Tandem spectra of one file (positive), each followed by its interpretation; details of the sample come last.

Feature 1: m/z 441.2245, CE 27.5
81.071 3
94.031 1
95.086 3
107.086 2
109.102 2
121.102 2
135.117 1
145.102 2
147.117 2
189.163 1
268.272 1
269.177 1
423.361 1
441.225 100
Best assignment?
Ion formula probably C24H34NaO6+.
Annotated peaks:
  81.071 C6H9+
  95.086 C7H11+
  107.086 C8H11+
  109.102 C8H13+
  121.102 C9H13+
  135.117 C10H15+
  145.102 C11H13+
  147.117 C11H15+
  441.225 C24H34NaO6+ precursor

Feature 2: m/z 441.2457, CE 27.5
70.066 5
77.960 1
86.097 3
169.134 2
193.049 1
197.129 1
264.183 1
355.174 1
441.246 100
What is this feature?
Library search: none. Formula candidates: C19H33N6O6+ (score 0.30, explains 92%). Small ions: 169.134 C9H17N2O+, 86.097 C5H12N+, 70.066 C4H8N+.

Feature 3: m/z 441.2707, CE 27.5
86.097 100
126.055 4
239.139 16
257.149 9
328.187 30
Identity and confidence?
Ion formula probably C21H37N4O6+.
Annotated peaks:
  86.097 C5H12N+
  239.139 C12H19N2O3+
  257.149 C12H21N2O4+
  328.187 C15H26N3O5+

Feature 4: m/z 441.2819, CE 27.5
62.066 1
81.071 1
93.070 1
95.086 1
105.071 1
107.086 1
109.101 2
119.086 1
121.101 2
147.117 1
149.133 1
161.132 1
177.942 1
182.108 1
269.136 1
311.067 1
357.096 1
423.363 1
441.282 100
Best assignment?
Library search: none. Formula candidates: C22H42NaO7+ (score 0.33, explains 63%). Small ions: 161.132 C12H17+, 147.117 C11H15+, 121.101 C9H13+, 119.086 C9H11+, 109.101 C8H13+, 107.086 C8H11+, 95.086 C7H11+, 93.070 C7H9+, 81.071 C6H9+.

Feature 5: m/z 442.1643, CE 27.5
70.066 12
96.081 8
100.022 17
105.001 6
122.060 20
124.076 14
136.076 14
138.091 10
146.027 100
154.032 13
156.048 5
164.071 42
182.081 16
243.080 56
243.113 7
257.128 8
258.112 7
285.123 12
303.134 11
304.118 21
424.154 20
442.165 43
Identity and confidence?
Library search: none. Formula candidates: C19H28N3O7S+ (score 0.71, explains 96%). Top candidate: [M+H]+ of C19H27N3O7S. Under C19H28N3O7S+: peaks explained: 424.154 C19H26N3O6S+, 303.134 C16H19N2O4+, 285.123 C16H17N2O3+, 257.128 C15H17N2O2+, 243.113 C14H15N2O2+, 243.080 C10H15N2O3S+, 182.081 C9H12NO3+, 164.071 C9H10NO2+, 156.048 C7H10NOS+, 154.032 C7H8NOS+, 146.027 C5H8NO2S+, 138.091 C8H12NO+, 136.076 C8H10NO+, 124.076 C7H10NO+, 122.060 C7H8NO+, 105.001 C3H5O2S+, 100.022 C4H6NS+, 96.081 C6H10N+, 70.066 C4H8N+. Mass differences fit H2O to 424.154.

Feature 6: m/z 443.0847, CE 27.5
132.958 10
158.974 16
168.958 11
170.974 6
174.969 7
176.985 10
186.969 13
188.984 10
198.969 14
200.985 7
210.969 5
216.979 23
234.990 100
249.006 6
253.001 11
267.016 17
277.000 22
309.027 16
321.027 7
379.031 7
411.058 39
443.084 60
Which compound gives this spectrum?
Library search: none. No confident formula. Mass differences fit CH4O to 411.058.

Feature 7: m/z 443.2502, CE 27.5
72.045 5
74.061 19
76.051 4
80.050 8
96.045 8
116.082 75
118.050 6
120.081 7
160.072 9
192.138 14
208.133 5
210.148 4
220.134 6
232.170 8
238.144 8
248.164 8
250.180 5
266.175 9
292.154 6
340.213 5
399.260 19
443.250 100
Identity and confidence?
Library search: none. Formula candidates: C20H35N4O7+ (score 0.52, explains 86%). Top candidate: [M+H]+ of C20H34N4O7. Under C20H35N4O7+: assigned ions: 399.260 C19H35N4O5+, 340.213 C18H30NO5+, 292.154 C16H22NO4+, 266.175 C15H24NO3+, 250.180 C15H24NO2+, 248.164 C15H22NO2+, 238.144 C13H20NO3+, 232.170 C15H22NO+, 220.134 C13H18NO2+, 210.148 C12H20NO2+, 208.133 C12H18NO2+, 192.138 C12H18NO+, 160.072 C5H10N3O3+, 120.081 C8H10N+, 118.050 C4H8NO3+, 116.082 C4H10N3O+, 96.045 C5H6NO+, 80.050 C5H6N+, 74.061 C3H8NO+, 72.045 C3H6NO+.

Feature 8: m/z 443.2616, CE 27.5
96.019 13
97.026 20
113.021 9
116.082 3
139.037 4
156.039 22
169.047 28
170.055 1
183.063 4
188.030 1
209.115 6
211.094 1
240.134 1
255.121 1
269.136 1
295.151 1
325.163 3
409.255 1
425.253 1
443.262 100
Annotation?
Ion formula probably C21H40NaO8+.
Annotated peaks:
  97.026 C3H6NaO2+
  113.021 C3H6NaO3+
  139.037 C5H8NaO3+
  169.047 C6H10NaO4+
  183.063 C7H12NaO4+
  209.115 C10H18NaO3+
  211.094 C9H16NaO4+
  325.163 C15H26NaO6+
  443.262 C21H40NaO8+ precursor

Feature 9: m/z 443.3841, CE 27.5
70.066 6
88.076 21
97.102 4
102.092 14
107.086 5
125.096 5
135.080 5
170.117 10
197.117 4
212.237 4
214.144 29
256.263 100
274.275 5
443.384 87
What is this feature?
Ion formula probably C25H51N2O4+.
Annotated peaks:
  70.066 C4H8N+
  88.076 C4H10NO+
  102.092 C5H12NO+
  107.086 C8H11+
  125.096 C8H13O+
  135.080 C9H11O+
  170.117 C9H16NO2+
  212.237 C14H30N+
  214.144 C11H20NO3+
  256.263 C16H34NO+
  274.275 C16H36NO2+
  443.384 C25H51N2O4+ precursor

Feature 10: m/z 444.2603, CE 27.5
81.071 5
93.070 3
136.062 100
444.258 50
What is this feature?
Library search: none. Formula candidates: C23H34N5O4+ (score 0.19, explains 84%). Small ions: 136.062 C5H6N5+.

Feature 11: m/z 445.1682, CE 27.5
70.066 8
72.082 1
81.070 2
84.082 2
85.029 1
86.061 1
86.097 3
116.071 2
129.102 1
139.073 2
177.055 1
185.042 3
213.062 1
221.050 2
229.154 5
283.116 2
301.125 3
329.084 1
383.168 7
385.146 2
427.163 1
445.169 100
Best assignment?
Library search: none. No confident formula. Mass differences fit C6H10O5 to 283.116. Small ions: 129.102 C6H13N2O+, 116.071 C5H10NO2+, 86.097 C5H12N+, 86.061 C4H8NO+, 81.070 C6H9+.

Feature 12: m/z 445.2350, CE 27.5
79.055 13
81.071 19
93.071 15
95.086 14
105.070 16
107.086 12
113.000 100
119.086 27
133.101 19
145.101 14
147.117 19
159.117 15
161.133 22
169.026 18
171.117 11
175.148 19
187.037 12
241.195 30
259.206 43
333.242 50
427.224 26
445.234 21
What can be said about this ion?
Ion C22H38O7P+, likely [M+H]+ of C22H37O7P; structure open.
Annotated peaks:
  79.055 C6H7+
  81.071 C6H9+
  93.071 C7H9+
  95.086 C7H11+
  105.070 C8H9+
  107.086 C8H11+
  113.000 CH6O4P+
  119.086 C9H11+
  133.101 C10H13+
  145.101 C11H13+
  147.117 C11H15+
  159.117 C12H15+
  161.133 C12H17+
  169.026 C4H10O5P+
  171.117 C13H15+
  175.148 C13H19+
  187.037 C4H12O6P+
  241.195 C18H25+
  259.206 C18H27O+
  333.242 C21H33O3+
  427.224 C22H36O6P+ loss of H2O
  445.234 C22H38O7P+ precursor
Ranked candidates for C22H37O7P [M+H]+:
  CCC=CCC=CCC=CCC=CCCCCC(=O)OCC(O)COP(=O)(O)OC (in silico), p=8%
  CCC=CCC=CCC=CCC=CCCCCC(=O)OC(CO)COP(=O)(O)OC (in silico), p=3%
  none of these, p=89%

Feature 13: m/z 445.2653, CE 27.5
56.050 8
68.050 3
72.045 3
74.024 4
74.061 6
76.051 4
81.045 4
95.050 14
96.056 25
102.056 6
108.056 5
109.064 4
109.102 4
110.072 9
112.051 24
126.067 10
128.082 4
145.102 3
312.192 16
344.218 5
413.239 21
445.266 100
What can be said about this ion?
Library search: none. Formula candidates: C20H37N4O7+ (score 0.19, explains 84%). Mass differences fit CH4O to 413.239. Small ions: 145.102 C11H13+, 128.082 C5H10N3O+, 126.067 C5H8N3O+, 112.051 C4H6N3O+, 110.072 C5H8N3+, 109.102 C8H13+, 108.056 C5H6N3+, 102.056 C4H8NO2+, 96.056 C4H6N3+, 95.050 C6H7O+, 81.045 C4H5N2+, 74.024 C2H4NO2+.

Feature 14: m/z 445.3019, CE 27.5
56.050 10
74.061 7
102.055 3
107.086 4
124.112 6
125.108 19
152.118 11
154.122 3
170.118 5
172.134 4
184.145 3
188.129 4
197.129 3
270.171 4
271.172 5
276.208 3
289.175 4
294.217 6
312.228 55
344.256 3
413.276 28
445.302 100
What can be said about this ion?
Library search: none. Formula candidates: C21H41N4O6+ (score 0.37, explains 85%). Mass differences fit CH4O to 413.276. Small ions: 172.134 C9H18NO2+, 170.118 C9H16NO2+, 154.122 C9H16NO+, 152.118 C8H14N3+, 125.108 C7H13N2+, 124.112 C8H14N+, 107.086 C8H11+, 102.055 C4H8NO2+.

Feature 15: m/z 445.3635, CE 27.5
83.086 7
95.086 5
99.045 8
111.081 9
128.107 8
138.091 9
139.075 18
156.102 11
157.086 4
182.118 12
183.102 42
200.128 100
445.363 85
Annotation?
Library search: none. Formula candidates: C24H49N2O5+ (score 0.89, explains 91%). Under C24H49N2O5+: fragment formulas: 200.128 C10H18NO3+, 183.102 C10H15O3+, 182.118 C10H16NO2+, 156.102 C8H14NO2+, 139.075 C8H11O2+, 138.091 C8H12NO+, 128.107 C7H14NO+, 111.081 C7H11O+, 99.045 C5H7O2+, 95.086 C7H11+, 83.086 C6H11+.

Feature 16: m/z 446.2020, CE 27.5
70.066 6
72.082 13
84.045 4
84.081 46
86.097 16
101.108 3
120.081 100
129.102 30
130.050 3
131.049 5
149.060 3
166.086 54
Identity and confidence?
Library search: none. No confident formula. Small ions: 129.102 C6H13N2O+, 120.081 C8H10N+, 86.097 C5H12N+, 84.081 C5H10N+.

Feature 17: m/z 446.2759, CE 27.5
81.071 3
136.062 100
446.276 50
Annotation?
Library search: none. Formula candidates: C23H36N5O4+ (score 0.31, explains 84%). Small ions: 136.062 C5H6N5+.

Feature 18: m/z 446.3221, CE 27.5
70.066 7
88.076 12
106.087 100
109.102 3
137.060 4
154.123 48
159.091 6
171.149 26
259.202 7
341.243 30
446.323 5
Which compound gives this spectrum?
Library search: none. Formula candidates: C22H44N3O6+ (score 0.15, explains 74%). Small ions: 171.149 C9H19N2O+, 154.123 C9H16NO+, 106.087 C4H12NO2+, 88.076 C4H10NO+.

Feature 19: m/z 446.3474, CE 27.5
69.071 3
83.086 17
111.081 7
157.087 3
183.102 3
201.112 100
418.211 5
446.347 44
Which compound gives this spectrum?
Ion formula probably C24H48NO6+.
Annotated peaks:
  83.086 C6H11+
  111.081 C7H11O+
  201.112 C10H17O4+
  446.347 C24H48NO6+ precursor

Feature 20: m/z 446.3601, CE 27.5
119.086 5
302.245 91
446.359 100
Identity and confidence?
Ion formula probably C26H49NNaO3+.
Annotated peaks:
  119.086 C9H11+
  302.245 C18H33NNaO+
  446.359 C26H49NNaO3+ precursor

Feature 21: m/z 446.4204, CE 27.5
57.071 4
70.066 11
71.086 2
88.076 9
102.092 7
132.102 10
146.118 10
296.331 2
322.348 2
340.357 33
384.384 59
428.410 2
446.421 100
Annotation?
Tentatively CCCCCCCCCCCCCCCCCCN(CCOCCO)CCOCCO or a related isomer (C26H55NO4, [M+H]+). Class: Organonitrogen compounds.
Annotated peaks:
  57.071 C4H9+
  70.066 C4H8N+
  71.086 C5H11+
  88.076 C4H10NO+
  102.092 C5H12NO+
  132.102 C6H14NO2+
  146.118 C7H16NO2+
  296.331 C20H42N+
  340.357 C22H46NO+
  384.384 C24H50NO2+ loss of C2H6O2
  428.410 C26H54NO3+ loss of H2O
  446.421 C26H56NO4+ precursor
Ranked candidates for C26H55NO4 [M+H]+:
  CCCCCCCCCCCCCCCCCCN(CCOCCO)CCOCCO, p=64%
  none of these, p=36%

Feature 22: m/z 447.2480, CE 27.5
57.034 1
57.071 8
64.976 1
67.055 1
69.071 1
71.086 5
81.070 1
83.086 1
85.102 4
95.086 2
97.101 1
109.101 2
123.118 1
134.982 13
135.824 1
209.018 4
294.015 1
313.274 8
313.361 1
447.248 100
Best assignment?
Tentatively CCCCCCCCCCCCCCCC(=O)OCC(O)COP(=O)(O)OC or a related isomer (C20H41O7P, [M+Na]+). Class: Glycerophospholipids.
Annotated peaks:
  57.034 C3H5O+
  57.071 C4H9+
  67.055 C5H7+
  69.071 C5H9+
  71.086 C5H11+
  81.070 C6H9+
  83.086 C6H11+
  85.102 C6H13+
  95.086 C7H11+
  97.101 C7H13+
  109.101 C8H13+
  134.982 CH5NaO4P+
  209.018 C4H11NaO6P+
  313.274 C19H37O3+
  447.248 C20H41NaO7P+ precursor
Ranked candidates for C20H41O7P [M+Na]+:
  CCCCCCCCCCCCCCCC(=O)OCC(O)COP(=O)(O)OC, p=51%
  CCCCCCCCCCCCCCCC(=O)OC(CO)COP(=O)(O)OC (in silico), p=5%
  none of these, p=44%

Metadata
Source given for the study: Astragalus membranaceus
Instrument: Q Exactive
Study: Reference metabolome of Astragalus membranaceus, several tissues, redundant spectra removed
